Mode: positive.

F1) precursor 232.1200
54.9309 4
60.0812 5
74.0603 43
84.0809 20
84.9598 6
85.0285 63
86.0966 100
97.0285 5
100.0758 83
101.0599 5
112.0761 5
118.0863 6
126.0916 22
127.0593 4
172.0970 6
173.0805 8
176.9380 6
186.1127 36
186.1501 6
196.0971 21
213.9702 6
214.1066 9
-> Small ions: 172.0970 C8H14NO3+, 126.0916 C7H12NO+, 118.0863 C5H12NO2+, 101.0599 C5H9O2+, 100.0758 C5H10NO+, 97.0285 C5H5O2+, 86.0966 C5H12N+, 85.0285 C4H5O2+, 84.0809 C5H10N+, 74.0603 C3H8NO+. No formula scored well. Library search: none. Retention time: 0.6 min.

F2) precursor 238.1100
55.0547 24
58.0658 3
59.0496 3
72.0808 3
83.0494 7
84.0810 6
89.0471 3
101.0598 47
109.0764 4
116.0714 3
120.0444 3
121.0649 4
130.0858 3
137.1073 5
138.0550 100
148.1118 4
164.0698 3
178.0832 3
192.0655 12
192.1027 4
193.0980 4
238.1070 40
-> Small ions: 137.1073 C8H13N2+, 101.0598 C5H9O2+, 84.0810 C5H10N+, 55.0547 C4H7+. Candidate ion formulas, none certain: C9H20NO4S+ (score 0.28, explains 70%). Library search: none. Retention time: 0.7 min.

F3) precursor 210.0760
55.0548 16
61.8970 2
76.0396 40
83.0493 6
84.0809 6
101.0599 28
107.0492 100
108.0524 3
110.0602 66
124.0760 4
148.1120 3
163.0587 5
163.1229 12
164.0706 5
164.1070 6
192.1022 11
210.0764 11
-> [M+H]+ of C10H11NO4; best candidate, uncertain: 4-Hydroxyphenylacetylglycine, O=C(O)CNC(=O)Cc1ccc(O)cc1. Class: Carboxylic acids and derivatives. (p = 0.57). Retention time: 0.7 min.
Assigned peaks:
  55.0548: C4H7+
  76.0396: C2H6NO2+
  83.0493: C5H7O+
  101.0599: C5H9O2+
  107.0492: C7H7O+
  110.0602: C6H8NO+
  164.0706: C9H10NO2+
  210.0764: C10H12NO4+ (precursor)
Structure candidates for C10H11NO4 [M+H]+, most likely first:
  4-Hydroxyphenylacetylglycine, O=C(O)CNC(=O)Cc1ccc(O)cc1 (0.57)
  other (0.43)

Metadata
Sample origin: Rattus norvegicus
Acquired on: Q Exactive
Preparation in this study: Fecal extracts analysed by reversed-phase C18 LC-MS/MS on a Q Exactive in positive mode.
Sample metadata: material: feces; treatment: control diet
Dataset: ONR Primary - Rat - fecal
Keywords: ONR, Stool, metabolomics, sleep, GNPS
